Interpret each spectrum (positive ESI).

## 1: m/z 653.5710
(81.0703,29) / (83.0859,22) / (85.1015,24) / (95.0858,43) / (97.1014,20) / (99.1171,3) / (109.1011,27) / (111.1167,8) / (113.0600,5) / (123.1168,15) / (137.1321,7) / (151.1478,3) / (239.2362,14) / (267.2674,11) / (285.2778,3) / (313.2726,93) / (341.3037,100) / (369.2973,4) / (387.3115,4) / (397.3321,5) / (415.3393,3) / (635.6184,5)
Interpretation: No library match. No formula scored well. By mass alone: 137.1321 C10H17+, 123.1168 C9H15+, 113.0600 C6H9O2+, 111.1167 C8H15+, 109.1011 C8H13+, 97.1014 C7H13+, 95.0858 C7H11+, 85.1015 C6H13+, 83.0859 C6H11+, 81.0703 C6H9+. Observed at 12.1 min. Collision energy 25.

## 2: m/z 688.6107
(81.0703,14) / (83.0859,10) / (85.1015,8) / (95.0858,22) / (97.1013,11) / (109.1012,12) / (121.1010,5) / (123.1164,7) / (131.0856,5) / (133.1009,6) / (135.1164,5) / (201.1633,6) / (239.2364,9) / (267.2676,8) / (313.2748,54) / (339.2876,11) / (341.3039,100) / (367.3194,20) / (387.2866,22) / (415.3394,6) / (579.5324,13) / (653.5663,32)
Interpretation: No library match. No formula scored well. By mass alone: 135.1164 C10H15+, 133.1009 C10H13+, 123.1164 C9H15+, 121.1010 C9H13+, 109.1012 C8H13+, 97.1013 C7H13+, 95.0858 C7H11+, 85.1015 C6H13+, 83.0859 C6H11+, 81.0703 C6H9+. The spectrum may be mixed. Observed at 12.1 min. Collision energy 25.

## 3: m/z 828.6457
(81.0703,2) / (86.0967,6) <C5H12N+> / (88.0218,2) / (95.0857,2) / (116.0529,8) / (125.0000,2) / (146.9814,5) / (164.0056,2) / (164.0212,2) / (184.0729,100) <C5H15NO4P+> / (185.0764,2) / (197.0802,8) <C10H13O4+> / (264.2678,2) / (282.2781,4) / (300.2893,4) / (630.6187,2) / (645.4842,14) <C36H70O7P+ (C11H21NO lost)> / (648.6276,17) <C42H82NO3+ (C5H9O5P lost)> / (666.6376,5) <C42H84NO4+ (C5H7O4P lost)> / (687.5682,4) / (769.4755,7) / (785.5430,6)
Interpretation: Best ion formula, uncertain: C47H91NO8P+. Observed at 11.7 min. Collision energy 25.

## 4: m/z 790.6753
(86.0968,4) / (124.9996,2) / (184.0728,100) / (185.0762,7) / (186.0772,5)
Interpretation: Best ion formula, uncertain: C44H93N3O6P+. This ion alone may not settle the call. Confidence 0.70. The spectrum may be mixed. Observed at 11.9 min. Collision energy 25.

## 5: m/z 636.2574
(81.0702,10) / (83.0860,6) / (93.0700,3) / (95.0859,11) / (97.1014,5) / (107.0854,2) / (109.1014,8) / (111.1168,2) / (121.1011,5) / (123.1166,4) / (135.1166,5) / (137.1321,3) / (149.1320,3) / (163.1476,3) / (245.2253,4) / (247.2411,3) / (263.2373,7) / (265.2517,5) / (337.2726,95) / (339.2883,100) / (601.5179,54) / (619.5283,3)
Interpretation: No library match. No formula scored well. By mass alone: 135.1166 C10H15+, 121.1011 C9H13+, 109.1014 C8H13+, 97.1014 C7H13+, 95.0859 C7H11+, 83.0860 C6H11+, 81.0702 C6H9+. The spectrum may be mixed. Observed at 11.2 min. Collision energy 25.

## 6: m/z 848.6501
(86.0968,4) <C5H12N+> / (124.9996,2) / (184.0728,100) <C5H15NO4P+> / (575.5022,2) / (848.6511,6) <precursor>
Interpretation: Likely formula C50H90NO7P ([M+H]+, ion C50H91NO7P+). Class: Glycerophospholipids. Confidence 0.82. Observed at 11.3 min. Collision energy 25.

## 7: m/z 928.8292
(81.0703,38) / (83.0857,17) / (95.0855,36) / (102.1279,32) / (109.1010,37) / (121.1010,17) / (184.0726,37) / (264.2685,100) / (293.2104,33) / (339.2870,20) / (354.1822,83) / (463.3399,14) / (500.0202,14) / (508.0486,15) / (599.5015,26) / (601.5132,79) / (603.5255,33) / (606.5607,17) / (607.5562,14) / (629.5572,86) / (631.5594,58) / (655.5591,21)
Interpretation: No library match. No formula scored well. By mass alone: 121.1010 C9H13+, 109.1010 C8H13+, 102.1279 C6H16N+, 95.0855 C7H11+, 83.0857 C6H11+, 81.0703 C6H9+. Observed at 11.5 min. Collision energy 25.

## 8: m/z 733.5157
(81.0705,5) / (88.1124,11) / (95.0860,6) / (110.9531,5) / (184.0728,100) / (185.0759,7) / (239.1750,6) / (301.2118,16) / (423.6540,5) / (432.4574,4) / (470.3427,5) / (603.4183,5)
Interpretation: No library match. No formula scored well. By mass alone: 95.0860 C7H11+, 88.1124 C5H14N+. Observed at 11.6 min. Collision energy 25.

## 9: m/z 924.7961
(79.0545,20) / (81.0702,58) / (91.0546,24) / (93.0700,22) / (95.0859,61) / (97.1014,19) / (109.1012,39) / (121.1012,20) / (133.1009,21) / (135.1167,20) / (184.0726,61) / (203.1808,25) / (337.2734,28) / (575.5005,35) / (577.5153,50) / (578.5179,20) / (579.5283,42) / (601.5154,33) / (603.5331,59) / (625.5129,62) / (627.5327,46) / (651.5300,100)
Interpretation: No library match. No formula scored well. By mass alone: 135.1167 C10H15+, 133.1009 C10H13+, 121.1012 C9H13+, 109.1012 C8H13+, 97.1014 C7H13+, 95.0859 C7H11+, 93.0700 C7H9+, 91.0546 C7H7+, 81.0702 C6H9+, 79.0545 C6H7+. Possible markers: 91.0546 (benzyl or tropylium). Observed at 11.5 min. Collision energy 25.

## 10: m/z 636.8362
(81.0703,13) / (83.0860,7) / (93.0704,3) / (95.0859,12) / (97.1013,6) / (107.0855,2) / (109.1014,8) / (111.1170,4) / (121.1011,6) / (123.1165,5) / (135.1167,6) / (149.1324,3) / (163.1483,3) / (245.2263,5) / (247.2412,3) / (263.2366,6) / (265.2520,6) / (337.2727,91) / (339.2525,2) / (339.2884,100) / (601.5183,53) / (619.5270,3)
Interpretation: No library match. No formula scored well. By mass alone: 135.1167 C10H15+, 121.1011 C9H13+, 109.1014 C8H13+, 97.1013 C7H13+, 95.0859 C7H11+, 83.0860 C6H11+, 81.0703 C6H9+. The spectrum may be mixed. Observed at 11.2 min. Collision energy 25.

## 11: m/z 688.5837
(81.0703,18) <C6H9+> / (83.0859,10) <C6H11+> / (85.1017,10) <C6H13+> / (93.0700,7) <C7H9+> / (95.0857,22) <C7H11+> / (97.1013,9) <C7H13+> / (109.1012,14) <C8H13+> / (119.0855,9) <C9H11+> / (121.1011,8) <C9H13+> / (123.1168,8) <C9H15+> / (131.0853,9) <C10H11+> / (133.1006,8) <C10H13+> / (159.1166,9) <C12H15+> / (201.1627,9) / (215.1791,8) <C16H23+> / (295.2412,10) <C22H31+> / (313.2501,12) / (313.2740,10) <C19H37O3+> / (341.3040,100) <C21H41O3+> / (367.3195,26) / (387.2876,40) / (653.5636,27)
Interpretation: Best ion formula, uncertain: C43H78NO5+. Observed at 12.0 min. Collision energy 25.

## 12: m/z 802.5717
(81.0704,3) / (86.0968,4) <C5H12N+> / (95.0856,4) / (120.9660,15) / (145.9976,4) / (164.0079,24) <C2H8NNaO4P+> / (184.0730,100) / (185.0765,16) / (186.0773,5) / (264.2677,10) <C16H35NNa+> / (282.2783,18) <C18H36NO+> / (300.2886,16) / (318.2992,8) / (335.3303,6) / (340.3566,5) <C22H46NO+> / (463.2211,10) <C23H37NaO6P+> / (604.6013,8) / (622.6123,69) <C40H80NO3+ (C5H2NaO4P lost)> / (640.6229,23) / (661.5518,24) <C43H74NaO3+ (C2H8NO4P lost)> / (759.5283,46) <C43H77NaO7P+ (C2H5N lost)> / (802.5649,30) <precursor>
Interpretation: Best ion formula, uncertain: C45H82NNaO7P+. Class: Glycerophospholipids. This ion alone may not settle the call. Confidence 0.87. Observed at 11.8 min. Collision energy 25.

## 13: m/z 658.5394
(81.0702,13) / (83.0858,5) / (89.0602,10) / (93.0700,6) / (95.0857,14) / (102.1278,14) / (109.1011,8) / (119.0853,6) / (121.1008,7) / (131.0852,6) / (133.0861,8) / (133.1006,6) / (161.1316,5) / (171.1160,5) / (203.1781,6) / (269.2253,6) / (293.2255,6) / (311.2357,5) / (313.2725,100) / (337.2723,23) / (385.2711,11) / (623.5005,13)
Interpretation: Ion formula C41H72NO5+; adduct and structure open. Observed at 11.5 min. Collision energy 25.

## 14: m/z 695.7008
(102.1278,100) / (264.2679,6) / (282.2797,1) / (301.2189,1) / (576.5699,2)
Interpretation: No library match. Tentative formulas, best first: C44H91N2O3+ 0.90. The first would be C44H90N2O3 as [M+H]+. Assuming C44H91N2O3+: assigned ions: 264.2679 C18H34N+, 102.1278 C6H16N+. Observed at 12.3 min. Collision energy 25.

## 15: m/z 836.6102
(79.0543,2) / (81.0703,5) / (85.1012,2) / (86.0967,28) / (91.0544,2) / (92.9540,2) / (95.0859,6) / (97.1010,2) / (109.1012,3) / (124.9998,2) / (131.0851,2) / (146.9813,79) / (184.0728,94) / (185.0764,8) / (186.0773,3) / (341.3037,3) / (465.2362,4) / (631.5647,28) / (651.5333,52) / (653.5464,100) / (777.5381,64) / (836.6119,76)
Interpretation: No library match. No formula scored well. Mass differences fit C3H9N to 777.5381. By mass alone: 95.0859 C7H11+, 86.0967 C5H12N+, 81.0703 C6H9+. Observed at 11.1 min. Collision energy 25.

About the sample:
Species: Mus musculus
MS platform: Thermo Q Exactive Plus Orbitrap
This injection: genotype: wild type; material: liver; treatment: 24 h fasting, no NAC; method: positive mode, reversed phase C18; chromatography: Reversed phase; ACQUITY UPLC CSH C18 (100 x 2.1mm,1.7um)
Study: Lipidomics study on the effect of LBP protein on hepatic lipid composition in mice
Accession: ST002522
